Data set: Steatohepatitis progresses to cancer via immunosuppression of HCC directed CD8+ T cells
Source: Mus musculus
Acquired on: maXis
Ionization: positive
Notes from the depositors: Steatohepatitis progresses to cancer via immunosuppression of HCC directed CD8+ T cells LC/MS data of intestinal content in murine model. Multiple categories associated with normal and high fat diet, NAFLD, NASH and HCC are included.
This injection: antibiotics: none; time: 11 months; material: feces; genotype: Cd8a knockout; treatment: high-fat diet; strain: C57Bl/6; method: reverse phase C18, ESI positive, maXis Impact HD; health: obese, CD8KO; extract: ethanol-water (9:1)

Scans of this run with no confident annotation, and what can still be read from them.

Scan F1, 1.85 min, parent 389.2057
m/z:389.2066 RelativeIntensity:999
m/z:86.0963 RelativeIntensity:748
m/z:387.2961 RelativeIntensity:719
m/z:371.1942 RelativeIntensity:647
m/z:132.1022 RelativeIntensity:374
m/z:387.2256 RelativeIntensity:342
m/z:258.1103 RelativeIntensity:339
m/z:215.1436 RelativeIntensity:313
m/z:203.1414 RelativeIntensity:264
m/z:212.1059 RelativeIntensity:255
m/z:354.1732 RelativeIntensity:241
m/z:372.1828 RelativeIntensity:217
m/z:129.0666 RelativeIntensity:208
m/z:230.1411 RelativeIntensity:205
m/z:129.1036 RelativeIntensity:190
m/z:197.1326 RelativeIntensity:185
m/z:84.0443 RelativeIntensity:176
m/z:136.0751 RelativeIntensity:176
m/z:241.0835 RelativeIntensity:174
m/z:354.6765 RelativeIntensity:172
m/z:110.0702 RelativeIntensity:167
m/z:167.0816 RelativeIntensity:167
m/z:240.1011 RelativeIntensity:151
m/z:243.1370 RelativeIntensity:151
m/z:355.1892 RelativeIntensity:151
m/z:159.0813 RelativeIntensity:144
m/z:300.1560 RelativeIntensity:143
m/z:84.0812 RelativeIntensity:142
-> Likely formula C16H28N4O7 ([M+H]+, ion C16H29N4O7+).
Fragment ions: 84.0443 C4H6NO+ | 84.0812 C5H10N+ | 86.0963 C5H12N+ | 129.0666 C5H9N2O2+ | 129.1036 C6H13N2O+ | 132.1022 C6H14NO2+ | 159.0813 C11H11O+ | 167.0816 C8H11N2O2+ | 203.1414 C9H19N2O3+ (C7H10N2O4 lost) | 230.1411 C11H20NO4+ (C5H9N3O3 lost) | 241.0835 C10H13N2O5+ (C6H16N2O2 lost) | 243.1370 C11H19N2O4+ (C5H10N2O3 lost) | 258.1103 C10H16N3O5+ (C6H13NO2 lost) | 300.1560 C13H22N3O5+ (C3H7NO2 lost) | 371.1942 C16H27N4O6+ (H2O lost) | 389.2066 C16H29N4O7+ (precursor)

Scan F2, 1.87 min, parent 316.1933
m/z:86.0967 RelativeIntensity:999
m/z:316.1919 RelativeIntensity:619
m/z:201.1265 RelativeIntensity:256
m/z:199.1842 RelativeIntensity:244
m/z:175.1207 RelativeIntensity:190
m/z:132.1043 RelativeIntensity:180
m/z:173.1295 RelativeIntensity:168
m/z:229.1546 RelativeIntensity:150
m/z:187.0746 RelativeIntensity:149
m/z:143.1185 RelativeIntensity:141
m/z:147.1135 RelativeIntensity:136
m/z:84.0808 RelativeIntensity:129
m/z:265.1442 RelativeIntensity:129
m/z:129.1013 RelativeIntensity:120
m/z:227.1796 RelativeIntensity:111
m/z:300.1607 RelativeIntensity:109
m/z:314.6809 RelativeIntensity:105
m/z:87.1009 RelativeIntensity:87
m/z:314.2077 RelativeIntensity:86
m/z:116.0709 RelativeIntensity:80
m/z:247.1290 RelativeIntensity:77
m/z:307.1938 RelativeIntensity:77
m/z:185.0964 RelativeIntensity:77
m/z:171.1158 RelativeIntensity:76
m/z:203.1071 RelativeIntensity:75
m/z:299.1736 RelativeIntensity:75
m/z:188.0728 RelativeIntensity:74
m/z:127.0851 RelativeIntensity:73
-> Tentative formulas, best first: C19H26NO3+ 0.18. Low-mass fragments fit 116.0709 C5H10NO2+, 86.0967 C5H12N+, 84.0808 C5H10N+.

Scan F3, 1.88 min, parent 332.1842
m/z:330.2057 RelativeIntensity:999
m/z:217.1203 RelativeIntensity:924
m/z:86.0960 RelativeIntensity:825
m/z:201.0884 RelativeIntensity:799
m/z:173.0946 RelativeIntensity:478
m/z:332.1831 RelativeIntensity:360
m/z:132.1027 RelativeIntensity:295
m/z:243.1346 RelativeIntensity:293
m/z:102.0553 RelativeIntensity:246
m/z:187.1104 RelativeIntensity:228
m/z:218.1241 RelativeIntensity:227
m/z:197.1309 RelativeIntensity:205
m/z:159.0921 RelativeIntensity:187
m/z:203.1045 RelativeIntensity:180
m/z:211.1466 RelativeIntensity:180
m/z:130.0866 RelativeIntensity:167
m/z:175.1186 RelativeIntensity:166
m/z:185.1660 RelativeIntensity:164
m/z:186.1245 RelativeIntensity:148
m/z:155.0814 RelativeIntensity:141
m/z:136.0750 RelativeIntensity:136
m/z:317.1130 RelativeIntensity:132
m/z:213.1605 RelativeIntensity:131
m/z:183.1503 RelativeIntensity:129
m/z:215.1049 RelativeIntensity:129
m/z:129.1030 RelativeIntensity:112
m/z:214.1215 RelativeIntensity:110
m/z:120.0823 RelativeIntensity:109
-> Likely formula C14H25N3O6 ([M+H]+, ion C14H26N3O6+).
Fragment ions: 86.0960 C5H12N+ | 102.0553 C4H8NO2+ | 120.0823 C8H10N+ | 129.1030 C6H13N2O+ | 130.0866 C6H12NO2+ | 132.1027 C6H14NO2+ | 136.0750 C8H10NO+ (C6H16N2O5 lost) | 155.0814 C7H11N2O2+ (C7H15NO4 lost) | 159.0921 C10H11N2+ (C4H15NO6 lost) | 173.0946 C7H13N2O3+ (C7H13NO3 lost) | 183.1503 C10H19N2O+ (C4H7NO5 lost) | 185.1660 C10H21N2O+ (C4H5NO5 lost) | 186.1245 C8H16N3O2+ (C6H10O4 lost) | 187.1104 C8H15N2O3+ (C6H11NO3 lost) | 197.1309 C10H17N2O2+ (C4H9NO4 lost) | 201.0884 C8H13N2O4+ (C6H13NO2 lost) | 203.1045 C8H15N2O4+ (C6H11NO2 lost) | 211.1466 C11H19N2O2+ (C3H7NO4 lost) | 213.1605 C11H21N2O2+ (C3H5NO4 lost) | 215.1049 C9H15N2O4+ (C5H11NO2 lost) | 217.1203 C9H17N2O4+ (C5H9NO2 lost) | 243.1346 C11H19N2O4+ (C3H7NO2 lost) | 332.1831 C14H26N3O6+ (precursor)
Candidates for C14H25N3O6 [M+H]+, with the chance of each: Glu-Ala-Leu, CC(C)CC(NC(=O)C(C)NC(=O)C(N)CCC(=O)O)C(=O)O (0.07) | Glu-Ala-Ile, CCC(C)C(NC(=O)C(C)NC(=O)C(N)CCC(=O)O)C(=O)O (0.04) | none of these (0.89)

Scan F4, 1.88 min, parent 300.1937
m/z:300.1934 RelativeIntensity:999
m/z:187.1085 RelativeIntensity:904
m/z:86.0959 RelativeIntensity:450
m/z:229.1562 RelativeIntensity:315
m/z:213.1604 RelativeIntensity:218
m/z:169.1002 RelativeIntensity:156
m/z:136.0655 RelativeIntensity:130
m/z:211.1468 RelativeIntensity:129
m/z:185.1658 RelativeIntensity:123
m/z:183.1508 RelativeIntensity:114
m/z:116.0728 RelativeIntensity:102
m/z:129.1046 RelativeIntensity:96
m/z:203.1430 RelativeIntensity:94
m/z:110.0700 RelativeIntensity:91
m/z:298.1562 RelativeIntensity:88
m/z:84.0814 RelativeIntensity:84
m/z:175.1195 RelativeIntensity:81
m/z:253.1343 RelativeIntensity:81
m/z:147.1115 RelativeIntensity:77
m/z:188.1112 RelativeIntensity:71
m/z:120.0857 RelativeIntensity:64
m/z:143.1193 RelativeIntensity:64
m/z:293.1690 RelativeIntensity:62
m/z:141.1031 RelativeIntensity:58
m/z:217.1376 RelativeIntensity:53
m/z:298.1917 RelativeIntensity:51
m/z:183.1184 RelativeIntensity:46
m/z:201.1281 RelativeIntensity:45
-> Likely formula C14H25N3O4 ([M+H]+, ion C14H26N3O4+).
Fragment ions: 84.0814 C5H10N+ | 86.0959 C5H12N+ | 141.1031 C7H13N2O+ (C7H13NO3 lost) | 143.1193 C7H15N2O+ (C7H11NO3 lost) | 183.1508 C10H19N2O+ (C4H7NO3 lost) | 185.1658 C10H21N2O+ (C4H5NO3 lost) | 187.1085 C8H15N2O3+ (C6H11NO lost) | 211.1468 C11H19N2O2+ (C3H7NO2 lost) | 213.1604 C11H21N2O2+ (C3H5NO2 lost) | 229.1562 C11H21N2O3+ (C3H5NO lost) | 300.1934 C14H26N3O4+ (precursor)

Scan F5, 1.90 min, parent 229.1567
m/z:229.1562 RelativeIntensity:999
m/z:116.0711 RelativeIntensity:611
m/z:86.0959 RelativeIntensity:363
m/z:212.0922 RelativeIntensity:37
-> [M+H]+ of C11H20N2O3; a weak lead is H-Ile-Pro-OH, CCC(C)C(N)C(=O)N1CCCC1C(=O)O or something close to it.
Fragment ions: 86.0959 C5H12N+ (C6H9NO3 lost) | 116.0711 C5H10NO2+ (C6H11NO lost) | 229.1562 C11H21N2O3+ (precursor)
Candidates for C11H20N2O3 [M+H]+, with the chance of each: H-Ile-Pro-OH, CCC(C)C(N)C(=O)N1CCCC1C(=O)O (0.09) | Leucylproline, CC(C)CC(N)C(=O)N1CCCC1C(=O)O (0.09) | none of these (0.82)

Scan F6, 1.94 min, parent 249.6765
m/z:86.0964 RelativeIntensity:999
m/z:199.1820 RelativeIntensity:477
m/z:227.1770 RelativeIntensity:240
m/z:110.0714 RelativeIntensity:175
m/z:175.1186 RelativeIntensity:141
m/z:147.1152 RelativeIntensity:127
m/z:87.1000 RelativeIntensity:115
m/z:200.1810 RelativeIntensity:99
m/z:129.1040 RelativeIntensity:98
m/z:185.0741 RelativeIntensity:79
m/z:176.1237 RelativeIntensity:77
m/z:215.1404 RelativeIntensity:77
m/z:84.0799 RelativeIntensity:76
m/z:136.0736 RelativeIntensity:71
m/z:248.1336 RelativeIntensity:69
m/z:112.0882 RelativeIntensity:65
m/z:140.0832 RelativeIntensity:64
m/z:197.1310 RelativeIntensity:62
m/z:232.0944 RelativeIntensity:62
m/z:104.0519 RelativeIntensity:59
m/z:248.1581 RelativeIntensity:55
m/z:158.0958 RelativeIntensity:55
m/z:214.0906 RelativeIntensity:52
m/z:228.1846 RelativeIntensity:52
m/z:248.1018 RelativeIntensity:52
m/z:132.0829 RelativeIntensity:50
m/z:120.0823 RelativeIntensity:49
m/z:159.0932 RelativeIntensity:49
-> Not annotated.

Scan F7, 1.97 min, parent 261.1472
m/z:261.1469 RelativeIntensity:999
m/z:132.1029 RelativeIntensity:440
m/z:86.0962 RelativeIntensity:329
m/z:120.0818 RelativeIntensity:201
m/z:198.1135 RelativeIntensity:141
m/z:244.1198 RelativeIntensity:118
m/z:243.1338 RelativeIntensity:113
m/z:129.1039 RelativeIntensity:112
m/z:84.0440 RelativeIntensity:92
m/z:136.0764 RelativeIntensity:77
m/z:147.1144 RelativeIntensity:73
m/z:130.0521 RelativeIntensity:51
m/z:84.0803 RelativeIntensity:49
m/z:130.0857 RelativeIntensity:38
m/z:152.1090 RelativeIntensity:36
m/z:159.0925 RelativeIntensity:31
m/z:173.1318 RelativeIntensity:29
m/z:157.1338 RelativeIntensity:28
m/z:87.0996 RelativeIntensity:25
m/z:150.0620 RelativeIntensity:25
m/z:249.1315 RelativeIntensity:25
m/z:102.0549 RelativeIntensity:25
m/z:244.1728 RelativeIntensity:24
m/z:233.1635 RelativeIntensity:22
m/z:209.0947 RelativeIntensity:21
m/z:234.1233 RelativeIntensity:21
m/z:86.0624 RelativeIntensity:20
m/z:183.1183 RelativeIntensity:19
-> [M+H]+ of C11H20N2O5; a weak lead is gamma-Glutamylleucine, CC(C)CC(NC(=O)CCC(N)C(=O)O)C(=O)O or something close to it.
Fragment ions: 84.0440 C4H6NO+ (C7H15NO4 lost) | 84.0803 C5H10N+ (C6H11NO5 lost) | 86.0962 C5H12N+ (C6H9NO5 lost) | 102.0549 C4H8NO2+ (C7H13NO3 lost) | 120.0818 C8H10N+ (C3H11NO5 lost) | 129.1039 C6H13N2O+ (C5H8O4 lost) | 130.0521 C5H8NO3+ (C6H13NO2 lost) | 130.0857 C6H12NO2+ (C5H9NO3 lost) | 132.1029 C6H14NO2+ (C5H7NO3 lost) | 136.0764 C8H10NO+ (C3H11NO4 lost) | 147.1144 C6H15N2O2+ (C5H6O3 lost) | 152.1090 C9H14NO+ (C2H7NO4 lost) | 157.1338 C8H17N2O+ (C3H4O4 lost) | 159.0925 C10H11N2+ (CH10O5 lost) | 198.1135 C10H16NO3+ (CH5NO2 lost) | 209.0947 C10H13N2O3+ (CH8O2 lost) | 243.1338 C11H19N2O4+ (H2O lost) | 244.1198 C11H18NO5+ (NH3 lost) | 261.1469 C11H21N2O5+ (precursor)
Candidates for C11H20N2O5 [M+H]+, with the chance of each: gamma-Glutamylleucine, CC(C)CC(NC(=O)CCC(N)C(=O)O)C(=O)O (0.52) | gamma-Glu-Ile, CCC(C)C(NC(=O)CCC(N)C(=O)O)C(=O)O (0.14) | none of these (0.34)

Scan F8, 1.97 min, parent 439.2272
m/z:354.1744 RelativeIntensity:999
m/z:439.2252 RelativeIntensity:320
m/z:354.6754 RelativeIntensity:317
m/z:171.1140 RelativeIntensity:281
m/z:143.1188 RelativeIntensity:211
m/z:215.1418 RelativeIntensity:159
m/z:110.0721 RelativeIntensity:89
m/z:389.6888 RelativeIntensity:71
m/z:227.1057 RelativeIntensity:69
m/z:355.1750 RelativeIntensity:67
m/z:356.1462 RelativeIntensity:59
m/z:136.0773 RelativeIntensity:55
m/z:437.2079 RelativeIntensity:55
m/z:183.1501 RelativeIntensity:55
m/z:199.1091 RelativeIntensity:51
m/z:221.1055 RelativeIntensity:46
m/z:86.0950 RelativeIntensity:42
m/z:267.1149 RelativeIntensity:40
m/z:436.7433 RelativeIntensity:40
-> Ion formula probably C17H32N6NaO6+. This ion alone may not settle the call.
Fragment ions: 110.0721 C5H8N3+ | 136.0773 C8H10NO+ | 143.1188 C7H15N2O+ | 183.1501 C10H19N2O+ | 354.1744 C13H25N5NaO5+ (C4H7NO lost) | 439.2252 C17H32N6NaO6+ (precursor)

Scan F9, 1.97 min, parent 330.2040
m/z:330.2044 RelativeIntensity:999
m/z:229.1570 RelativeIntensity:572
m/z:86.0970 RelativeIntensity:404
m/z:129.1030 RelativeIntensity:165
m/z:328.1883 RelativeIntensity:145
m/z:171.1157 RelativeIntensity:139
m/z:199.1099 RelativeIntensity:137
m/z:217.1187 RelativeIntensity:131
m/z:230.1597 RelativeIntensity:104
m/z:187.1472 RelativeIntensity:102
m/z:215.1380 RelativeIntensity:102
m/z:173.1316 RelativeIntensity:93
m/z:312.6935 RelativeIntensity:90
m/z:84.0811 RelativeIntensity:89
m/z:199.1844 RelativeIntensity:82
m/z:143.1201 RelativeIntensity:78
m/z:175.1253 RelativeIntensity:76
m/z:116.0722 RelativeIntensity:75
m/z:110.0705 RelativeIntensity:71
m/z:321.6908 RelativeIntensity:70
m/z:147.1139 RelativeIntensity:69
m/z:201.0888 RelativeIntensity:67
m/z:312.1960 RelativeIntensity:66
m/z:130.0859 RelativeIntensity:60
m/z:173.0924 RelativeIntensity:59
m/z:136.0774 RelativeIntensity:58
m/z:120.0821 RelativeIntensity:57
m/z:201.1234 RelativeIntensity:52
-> Ion formula probably C15H28N3O5+.
Fragment ions: 84.0811 C5H10N+ | 86.0970 C5H12N+ | 110.0705 C5H8N3+ | 116.0722 C5H10NO2+ | 120.0821 C8H10N+ | 129.1030 C6H13N2O+ | 130.0859 C6H12NO2+ | 136.0774 C8H10NO+ (C7H18N2O4 lost) | 143.1201 C7H15N2O+ (C8H13NO4 lost) | 147.1139 C6H15N2O2+ (C9H13NO3 lost) | 173.0924 C7H13N2O3+ (C8H15NO2 lost) | 175.1253 C11H15N2+ (C4H13NO5 lost) | 199.1099 C9H15N2O3+ (C6H13NO2 lost) | 201.0888 C8H13N2O4+ (C7H15NO lost) | 201.1234 C9H17N2O3+ (C6H11NO2 lost) | 217.1187 C9H17N2O4+ (C6H11NO lost) | 229.1570 C11H21N2O3+ (C4H7NO2 lost) | 312.1960 C15H26N3O4+ (H2O lost) | 330.2044 C15H28N3O5+ (precursor)

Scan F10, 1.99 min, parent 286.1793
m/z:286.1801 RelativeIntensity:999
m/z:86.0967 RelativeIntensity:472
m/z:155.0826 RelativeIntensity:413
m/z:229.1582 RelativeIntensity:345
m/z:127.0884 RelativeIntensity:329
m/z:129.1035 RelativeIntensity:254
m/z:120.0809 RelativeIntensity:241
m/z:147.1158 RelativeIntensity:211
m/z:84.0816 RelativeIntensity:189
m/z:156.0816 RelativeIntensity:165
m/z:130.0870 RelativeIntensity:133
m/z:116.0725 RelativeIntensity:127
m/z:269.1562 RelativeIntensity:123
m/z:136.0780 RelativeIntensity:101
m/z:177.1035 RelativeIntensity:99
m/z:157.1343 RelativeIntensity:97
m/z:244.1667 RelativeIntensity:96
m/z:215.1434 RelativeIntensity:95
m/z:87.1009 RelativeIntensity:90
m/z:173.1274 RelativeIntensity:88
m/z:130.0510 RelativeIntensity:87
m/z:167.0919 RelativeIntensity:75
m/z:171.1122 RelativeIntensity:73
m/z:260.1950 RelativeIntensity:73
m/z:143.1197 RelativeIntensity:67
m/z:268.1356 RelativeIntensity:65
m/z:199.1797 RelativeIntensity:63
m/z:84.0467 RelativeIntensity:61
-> Likely formula C13H23N3O4 ([M+H]+, ion C13H24N3O4+). A better scan would help confirm this.
Fragment ions: 84.0816 C5H10N+ | 86.0967 C5H12N+ | 116.0725 C5H10NO2+ (C8H14N2O2 lost) | 120.0809 C8H10N+ (C5H14N2O4 lost) | 127.0884 C6H11N2O+ (C7H13NO3 lost) | 129.1035 C6H13N2O+ (C7H11NO3 lost) | 130.0510 C5H8NO3+ (C8H16N2O lost) | 130.0870 C6H12NO2+ (C7H12N2O2 lost) | 143.1197 C7H15N2O+ (C6H9NO3 lost) | 155.0826 C7H11N2O2+ (C6H13NO2 lost) | 156.0816 C11H10N+ (C2H14N2O4 lost) | 157.1343 C8H17N2O+ (C5H7NO3 lost) | 171.1122 C8H15N2O2+ (C5H9NO2 lost) | 177.1035 C10H13N2O+ (C3H11NO3 lost) | 199.1797 C11H23N2O+ (C2HNO3 lost) | 244.1667 C11H22N3O3+ (C2H2O lost) | 286.1801 C13H24N3O4+ (precursor)

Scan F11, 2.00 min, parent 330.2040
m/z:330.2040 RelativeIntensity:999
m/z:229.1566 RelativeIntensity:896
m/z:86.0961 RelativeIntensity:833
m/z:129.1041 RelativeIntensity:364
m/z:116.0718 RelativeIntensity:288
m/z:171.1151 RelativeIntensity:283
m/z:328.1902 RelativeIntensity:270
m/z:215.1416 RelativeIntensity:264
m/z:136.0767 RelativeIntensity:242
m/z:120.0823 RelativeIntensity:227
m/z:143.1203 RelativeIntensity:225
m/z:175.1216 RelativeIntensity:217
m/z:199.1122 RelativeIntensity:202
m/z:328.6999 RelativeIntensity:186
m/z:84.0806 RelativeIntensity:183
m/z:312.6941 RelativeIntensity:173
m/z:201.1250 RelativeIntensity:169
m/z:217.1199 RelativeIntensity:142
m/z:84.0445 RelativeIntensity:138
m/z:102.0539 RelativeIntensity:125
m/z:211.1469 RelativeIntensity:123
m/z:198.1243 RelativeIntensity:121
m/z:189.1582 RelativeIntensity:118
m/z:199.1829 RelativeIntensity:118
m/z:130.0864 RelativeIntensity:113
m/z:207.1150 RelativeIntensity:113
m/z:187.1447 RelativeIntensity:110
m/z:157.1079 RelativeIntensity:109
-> Ion formula probably C15H28N3O5+.
Fragment ions: 84.0445 C4H6NO+ | 84.0806 C5H10N+ | 86.0961 C5H12N+ | 116.0718 C5H10NO2+ | 120.0823 C8H10N+ | 129.1041 C6H13N2O+ | 130.0864 C6H12NO2+ | 136.0767 C8H10NO+ (C7H18N2O4 lost) | 171.1151 C8H15N2O2+ (C7H13NO3 lost) | 187.1447 C9H19N2O2+ (C6H9NO3 lost) | 198.1243 C9H16N3O2+ (C6H12O3 lost) | 199.1122 C14H15O+ (CH13N3O4 lost) | 199.1829 C11H23N2O+ (C4H5NO4 lost) | 201.1250 C9H17N2O3+ (C6H11NO2 lost) | 211.1469 C11H19N2O2+ (C4H9NO3 lost) | 215.1416 C10H19N2O3+ (C5H9NO2 lost) | 217.1199 C9H17N2O4+ (C6H11NO lost) | 229.1566 C11H21N2O3+ (C4H7NO2 lost) | 330.2040 C15H28N3O5+ (precursor)

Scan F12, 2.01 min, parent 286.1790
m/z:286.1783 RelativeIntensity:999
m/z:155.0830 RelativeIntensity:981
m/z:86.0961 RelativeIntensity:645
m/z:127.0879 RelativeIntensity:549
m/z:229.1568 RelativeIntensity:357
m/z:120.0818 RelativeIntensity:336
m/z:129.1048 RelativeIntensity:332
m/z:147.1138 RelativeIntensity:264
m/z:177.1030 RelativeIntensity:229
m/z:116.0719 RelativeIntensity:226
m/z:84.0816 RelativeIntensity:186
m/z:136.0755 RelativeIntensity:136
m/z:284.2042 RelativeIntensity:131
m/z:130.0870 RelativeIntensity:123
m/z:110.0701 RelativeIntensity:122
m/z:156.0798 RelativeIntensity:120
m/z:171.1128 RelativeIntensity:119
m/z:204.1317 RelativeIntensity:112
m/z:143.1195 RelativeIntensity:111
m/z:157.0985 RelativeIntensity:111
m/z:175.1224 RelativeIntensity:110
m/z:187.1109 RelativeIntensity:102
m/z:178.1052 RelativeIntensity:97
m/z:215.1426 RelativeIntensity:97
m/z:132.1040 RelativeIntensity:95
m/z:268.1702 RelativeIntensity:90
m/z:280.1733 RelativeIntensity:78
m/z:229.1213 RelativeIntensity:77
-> Likely formula C13H23N3O4 ([M+H]+, ion C13H24N3O4+). A better scan would help confirm this.
Fragment ions: 84.0816 C5H10N+ | 86.0961 C5H12N+ | 116.0719 C5H10NO2+ (C8H14N2O2 lost) | 120.0818 C8H10N+ (C5H14N2O4 lost) | 127.0879 C6H11N2O+ (C7H13NO3 lost) | 130.0870 C6H12NO2+ (C7H12N2O2 lost) | 132.1040 C6H14NO2+ (C7H10N2O2 lost) | 136.0755 C8H10NO+ (C5H14N2O3 lost) | 143.1195 C7H15N2O+ (C6H9NO3 lost) | 147.1138 C6H15N2O2+ (C7H9NO2 lost) | 155.0830 C7H11N2O2+ (C6H13NO2 lost) | 157.0985 C7H13N2O2+ (C6H11NO2 lost) | 171.1128 C8H15N2O2+ (C5H9NO2 lost) | 175.1224 C11H15N2+ (C2H9NO4 lost) | 177.1030 C10H13N2O+ (C3H11NO3 lost) | 229.1213 C10H17N2O4+ (C3H7N lost) | 229.1568 C11H21N2O3+ (C2H3NO lost) | 286.1783 C13H24N3O4+ (precursor)

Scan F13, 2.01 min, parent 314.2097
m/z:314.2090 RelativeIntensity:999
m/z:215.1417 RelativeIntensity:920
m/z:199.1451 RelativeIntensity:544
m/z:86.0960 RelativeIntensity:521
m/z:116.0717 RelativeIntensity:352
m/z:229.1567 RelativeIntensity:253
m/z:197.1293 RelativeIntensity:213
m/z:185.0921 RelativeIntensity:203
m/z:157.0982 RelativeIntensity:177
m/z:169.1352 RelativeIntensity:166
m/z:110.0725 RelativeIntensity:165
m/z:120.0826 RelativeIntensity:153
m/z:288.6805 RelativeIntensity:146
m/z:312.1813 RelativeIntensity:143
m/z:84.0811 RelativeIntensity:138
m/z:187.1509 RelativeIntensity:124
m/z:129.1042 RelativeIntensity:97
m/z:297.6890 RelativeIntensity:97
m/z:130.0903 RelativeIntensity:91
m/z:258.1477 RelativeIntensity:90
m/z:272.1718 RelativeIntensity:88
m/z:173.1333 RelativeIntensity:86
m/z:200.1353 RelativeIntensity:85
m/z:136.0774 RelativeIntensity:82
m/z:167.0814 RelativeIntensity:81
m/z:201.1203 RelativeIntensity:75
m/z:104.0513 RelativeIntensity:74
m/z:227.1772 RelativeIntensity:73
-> Ion formula probably C15H28N3O4+. A better scan would help confirm this.
Fragment ions: 84.0811 C5H10N+ | 86.0960 C5H12N+ | 104.0513 C7H6N+ | 110.0725 C5H8N3+ | 116.0717 C5H10NO2+ (C10H18N2O2 lost) | 120.0826 C8H10N+ (C7H18N2O4 lost) | 129.1042 C6H13N2O+ (C9H15NO3 lost) | 136.0774 C8H10NO+ (C7H18N2O3 lost) | 157.0982 C7H13N2O2+ (C8H15NO2 lost) | 167.0814 C8H11N2O2+ (C7H17NO2 lost) | 169.1352 C9H17N2O+ (C6H11NO3 lost) | 173.1333 C13H17+ (C2H11N3O4 lost) | 185.0921 C8H13N2O3+ (C7H15NO lost) | 187.1509 C14H19+ (CH9N3O4 lost) | 197.1293 C10H17N2O2+ (C5H11NO2 lost) | 199.1451 C10H19N2O2+ (C5H9NO2 lost) | 215.1417 C10H19N2O3+ (C5H9NO lost) | 227.1772 C12H23N2O2+ (C3H5NO2 lost) | 229.1567 C11H21N2O3+ (C4H7NO lost) | 258.1477 C11H20N3O4+ (C4H8 lost) | 314.2090 C15H28N3O4+ (precursor)

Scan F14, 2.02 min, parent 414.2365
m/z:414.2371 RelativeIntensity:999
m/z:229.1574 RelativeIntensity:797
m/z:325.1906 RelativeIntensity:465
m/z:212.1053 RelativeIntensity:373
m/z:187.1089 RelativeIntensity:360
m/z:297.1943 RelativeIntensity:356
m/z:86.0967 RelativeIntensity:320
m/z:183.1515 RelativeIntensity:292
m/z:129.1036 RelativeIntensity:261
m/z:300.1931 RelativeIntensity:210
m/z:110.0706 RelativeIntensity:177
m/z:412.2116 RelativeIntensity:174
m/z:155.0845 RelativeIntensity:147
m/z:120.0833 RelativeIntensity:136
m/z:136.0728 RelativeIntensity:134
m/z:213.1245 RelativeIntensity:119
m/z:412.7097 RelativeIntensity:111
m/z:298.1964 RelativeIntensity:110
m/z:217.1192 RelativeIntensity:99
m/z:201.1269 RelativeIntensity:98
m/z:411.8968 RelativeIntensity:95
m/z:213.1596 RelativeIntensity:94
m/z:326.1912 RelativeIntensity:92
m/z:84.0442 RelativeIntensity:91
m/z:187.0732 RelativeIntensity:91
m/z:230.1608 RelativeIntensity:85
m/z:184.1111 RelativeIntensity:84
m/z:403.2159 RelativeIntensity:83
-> Likely formula C18H31N5O6 ([M+H]+, ion C18H32N5O6+). Likely class: Polypeptides. A better scan would help confirm this.
Fragment ions: 84.0442 C4H6NO+ | 86.0967 C5H12N+ | 110.0706 C5H8N3+ | 129.1036 C6H13N2O+ | 136.0728 C3H10N3O3+ | 183.1515 C10H19N2O+ | 187.0732 C7H11N2O4+ | 187.1089 C8H15N2O3+ | 213.1245 C10H17N2O3+ | 217.1192 C9H17N2O4+ (C9H15N3O2 lost) | 229.1574 C11H21N2O3+ (C7H11N3O3 lost) | 297.1943 C14H25N4O3+ (C4H7NO3 lost) | 300.1931 C14H26N3O4+ (C4H6N2O2 lost) | 325.1906 C15H25N4O4+ (C3H7NO2 lost) | 414.2371 C18H32N5O6+ (precursor)

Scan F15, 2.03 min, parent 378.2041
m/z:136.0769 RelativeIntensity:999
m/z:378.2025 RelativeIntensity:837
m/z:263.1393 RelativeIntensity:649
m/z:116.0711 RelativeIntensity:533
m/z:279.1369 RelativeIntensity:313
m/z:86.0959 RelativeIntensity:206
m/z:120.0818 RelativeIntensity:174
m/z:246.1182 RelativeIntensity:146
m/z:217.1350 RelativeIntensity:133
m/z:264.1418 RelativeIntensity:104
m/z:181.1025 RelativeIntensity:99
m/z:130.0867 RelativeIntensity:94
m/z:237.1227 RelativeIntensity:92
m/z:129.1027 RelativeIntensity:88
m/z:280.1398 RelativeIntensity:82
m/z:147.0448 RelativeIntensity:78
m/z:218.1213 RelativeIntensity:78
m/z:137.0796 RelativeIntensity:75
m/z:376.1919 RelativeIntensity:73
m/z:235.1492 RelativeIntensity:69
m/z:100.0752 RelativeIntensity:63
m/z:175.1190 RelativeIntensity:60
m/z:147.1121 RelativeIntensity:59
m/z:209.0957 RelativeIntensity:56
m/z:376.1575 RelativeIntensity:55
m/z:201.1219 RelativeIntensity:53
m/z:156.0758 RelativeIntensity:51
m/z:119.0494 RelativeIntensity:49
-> [M+H]+ of C19H27N3O5; a weak lead is Val-Tyr-Pro, CC(C)C(N)C(=O)NC(Cc1ccc(O)cc1)C(=O)N1CCCC1C(=O)O or something close to it.
Fragment ions: 86.0959 C5H12N+ | 100.0752 C5H10NO+ | 116.0711 C5H10NO2+ | 119.0494 C8H7O+ | 120.0818 C8H10N+ | 129.1027 C6H13N2O+ | 130.0867 C6H12NO2+ | 136.0769 C8H10NO+ | 147.0448 C9H7O2+ | 147.1121 C6H15N2O2+ | 181.1025 C14H13+ (C5H15N3O5 lost) | 217.1350 C13H17N2O+ (C6H11NO4 lost) | 235.1492 C18H19+ (CH9N3O5 lost) | 237.1227 C12H17N2O3+ (C7H11NO2 lost) | 263.1393 C14H19N2O3+ (C5H9NO2 lost) | 279.1369 C14H19N2O4+ (C5H9NO lost) | 378.2025 C19H28N3O5+ (precursor)
Candidates for C19H27N3O5 [M+H]+, with the chance of each: Val-Tyr-Pro, CC(C)C(N)C(=O)NC(Cc1ccc(O)cc1)C(=O)N1CCCC1C(=O)O (0.13) | Tyr-Val-Pro, CC(C)C(NC(=O)C(N)Cc1ccc(O)cc1)C(=O)N1CCCC1C(=O)O (0.04) | none of these (0.83)

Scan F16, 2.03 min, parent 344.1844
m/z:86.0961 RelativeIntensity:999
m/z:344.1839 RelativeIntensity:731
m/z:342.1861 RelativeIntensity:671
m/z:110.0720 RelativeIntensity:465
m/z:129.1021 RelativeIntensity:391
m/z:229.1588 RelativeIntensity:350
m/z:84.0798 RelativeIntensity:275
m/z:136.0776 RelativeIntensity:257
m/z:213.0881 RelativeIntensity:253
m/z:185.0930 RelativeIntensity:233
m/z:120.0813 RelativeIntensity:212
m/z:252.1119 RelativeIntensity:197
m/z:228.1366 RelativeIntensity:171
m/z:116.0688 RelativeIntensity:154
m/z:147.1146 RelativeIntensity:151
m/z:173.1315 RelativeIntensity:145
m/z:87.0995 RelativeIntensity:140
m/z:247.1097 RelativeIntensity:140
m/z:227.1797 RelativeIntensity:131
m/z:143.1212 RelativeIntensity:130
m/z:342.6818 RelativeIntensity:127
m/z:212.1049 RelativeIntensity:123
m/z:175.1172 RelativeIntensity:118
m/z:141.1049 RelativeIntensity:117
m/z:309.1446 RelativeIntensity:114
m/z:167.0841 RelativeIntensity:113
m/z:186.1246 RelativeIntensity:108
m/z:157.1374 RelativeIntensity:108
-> Ion formula probably C15H26N3O6+. A better scan would help confirm this.
Fragment ions: 84.0798 C5H10N+ | 86.0961 C5H12N+ | 110.0720 C5H8N3+ | 120.0813 C8H10N+ | 129.1021 C6H13N2O+ | 136.0776 C8H10NO+ | 147.1146 C6H15N2O2+ (C9H11NO4 lost) | 185.0930 C8H13N2O3+ (C7H13NO3 lost) | 186.1246 C8H16N3O2+ (C7H10O4 lost) | 212.1049 C9H14N3O3+ (C6H12O3 lost) | 213.0881 C9H13N2O4+ (C6H13NO2 lost) | 228.1366 C10H18N3O3+ (C5H8O3 lost) | 247.1097 C13H15N2O3+ (C2H11NO3 lost) | 309.1446 C15H21N2O5+ (H2O + NH3 lost) | 344.1839 C15H26N3O6+ (precursor)

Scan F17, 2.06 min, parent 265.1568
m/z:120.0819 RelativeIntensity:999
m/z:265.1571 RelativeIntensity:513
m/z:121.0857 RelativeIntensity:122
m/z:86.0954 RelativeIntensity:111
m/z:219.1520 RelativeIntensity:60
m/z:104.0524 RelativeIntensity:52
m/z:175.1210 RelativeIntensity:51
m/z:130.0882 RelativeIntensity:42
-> [M+H]+ of C14H20N2O3; probably Phenylalanylvaline, CC(C)C(NC(=O)C(N)Cc1ccccc1)C(=O)O or a near isomer.
Fragment ions: 86.0954 C5H12N+ (C9H9NO3 lost) | 120.0819 C8H10N+ (C6H11NO3 lost) | 130.0882 C6H12NO2+ (C8H9NO lost) | 219.1520 C13H19N2O+ (CH2O2 lost) | 265.1571 C14H21N2O3+ (precursor)
Candidates for C14H20N2O3 [M+H]+, with the chance of each: Phenylalanylvaline, CC(C)C(NC(=O)C(N)Cc1ccccc1)C(=O)O (0.88) | none of these (0.12)

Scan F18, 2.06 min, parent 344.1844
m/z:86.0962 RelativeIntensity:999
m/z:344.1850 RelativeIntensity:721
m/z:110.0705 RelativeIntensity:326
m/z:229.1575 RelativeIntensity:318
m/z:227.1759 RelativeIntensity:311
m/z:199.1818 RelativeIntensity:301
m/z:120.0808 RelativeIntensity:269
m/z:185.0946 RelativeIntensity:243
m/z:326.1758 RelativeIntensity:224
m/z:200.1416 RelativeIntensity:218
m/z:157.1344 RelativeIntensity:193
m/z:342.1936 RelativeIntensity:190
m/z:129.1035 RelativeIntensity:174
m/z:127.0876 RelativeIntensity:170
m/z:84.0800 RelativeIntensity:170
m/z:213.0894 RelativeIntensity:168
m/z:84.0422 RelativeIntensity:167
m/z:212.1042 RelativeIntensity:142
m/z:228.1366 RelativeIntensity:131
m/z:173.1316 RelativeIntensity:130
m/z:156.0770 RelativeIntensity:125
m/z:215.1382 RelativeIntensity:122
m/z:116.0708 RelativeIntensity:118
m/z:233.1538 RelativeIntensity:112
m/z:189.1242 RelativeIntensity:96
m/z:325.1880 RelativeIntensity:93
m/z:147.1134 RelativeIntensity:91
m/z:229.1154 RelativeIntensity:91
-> Ion formula probably C15H26N3O6+. A better scan would help confirm this.
Fragment ions: 84.0800 C5H10N+ | 86.0962 C5H12N+ | 110.0705 C5H8N3+ | 116.0708 C5H10NO2+ | 120.0808 C8H10N+ | 127.0876 C6H11N2O+ | 129.1035 C6H13N2O+ | 147.1134 C6H15N2O2+ (C9H11NO4 lost) | 156.0770 C6H10N3O2+ (C9H16O4 lost) | 157.1344 C8H17N2O+ (C7H9NO5 lost) | 185.0946 C8H13N2O3+ (C7H13NO3 lost) | 189.1242 C8H17N2O3+ (C7H9NO3 lost) | 199.1818 C11H23N2O+ (C4H3NO5 lost) | 200.1416 C9H18N3O2+ (C6H8O4 lost) | 212.1042 C9H14N3O3+ (C6H12O3 lost) | 213.0894 C9H13N2O4+ (C6H13NO2 lost) | 215.1382 C10H19N2O3+ (C5H7NO3 lost) | 227.1759 C12H23N2O2+ (C3H3NO4 lost) | 228.1366 C10H18N3O3+ (C5H8O3 lost) | 229.1575 C11H21N2O3+ (C4H5NO3 lost) | 326.1758 C15H24N3O5+ (H2O lost) | 344.1850 C15H26N3O6+ (precursor)

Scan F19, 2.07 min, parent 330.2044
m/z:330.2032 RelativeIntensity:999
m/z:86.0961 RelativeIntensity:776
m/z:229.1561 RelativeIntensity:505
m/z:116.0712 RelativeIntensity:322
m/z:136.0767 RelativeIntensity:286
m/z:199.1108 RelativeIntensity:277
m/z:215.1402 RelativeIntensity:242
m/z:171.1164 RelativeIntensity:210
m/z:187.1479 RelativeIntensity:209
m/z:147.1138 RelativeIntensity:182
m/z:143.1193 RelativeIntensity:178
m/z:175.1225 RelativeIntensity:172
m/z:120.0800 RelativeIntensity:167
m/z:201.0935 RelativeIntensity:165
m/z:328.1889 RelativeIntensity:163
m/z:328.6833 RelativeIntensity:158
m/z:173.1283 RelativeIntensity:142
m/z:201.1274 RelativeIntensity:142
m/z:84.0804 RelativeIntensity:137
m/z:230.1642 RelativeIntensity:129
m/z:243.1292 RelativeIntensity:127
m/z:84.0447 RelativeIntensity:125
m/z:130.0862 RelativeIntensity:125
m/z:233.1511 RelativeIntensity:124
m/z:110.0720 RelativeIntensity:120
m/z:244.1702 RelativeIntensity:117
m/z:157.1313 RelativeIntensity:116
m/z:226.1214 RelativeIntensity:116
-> Likely formula C15H27N3O5 ([M+H]+, ion C15H28N3O5+). A better scan would help confirm this.
Fragment ions: 84.0447 C4H6NO+ | 84.0804 C5H10N+ | 86.0961 C5H12N+ | 110.0720 C5H8N3+ | 116.0712 C5H10NO2+ | 120.0800 C8H10N+ | 130.0862 C6H12NO2+ | 136.0767 C8H10NO+ (C7H18N2O4 lost) | 143.1193 C7H15N2O+ (C8H13NO4 lost) | 147.1138 C6H15N2O2+ (C9H13NO3 lost) | 171.1164 C13H15+ (C2H13N3O5 lost) | 173.1283 C8H17N2O2+ (C7H11NO3 lost) | 175.1225 C11H15N2+ (C4H13NO5 lost) | 187.1479 C14H19+ (CH9N3O5 lost) | 201.0935 C13H13O2+ (C2H15N3O3 lost) | 201.1274 C14H17O+ (CH11N3O4 lost) | 215.1402 C10H19N2O3+ (C5H9NO2 lost) | 229.1561 C11H21N2O3+ (C4H7NO2 lost) | 233.1511 C10H21N2O4+ (C5H7NO lost) | 330.2032 C15H28N3O5+ (precursor)
Candidates for C15H27N3O5 [M+H]+, with the chance of each: Thr-Ile-Pro, CCC(C)C(NC(=O)C(N)C(C)O)C(=O)N1CCCC1C(=O)O (0.06) | Thr-Leu-Pro, CC(C)CC(NC(=O)C(N)C(C)O)C(=O)N1CCCC1C(=O)O (0.04) | Ile-Thr-Pro, CCC(C)C(N)C(=O)NC(C(=O)N1CCCC1C(=O)O)C(C)O (0.04) | Leu-Thr-Pro, CC(C)CC(N)C(=O)NC(C(=O)N1CCCC1C(=O)O)C(C)O (0.03) | none of these (0.83)
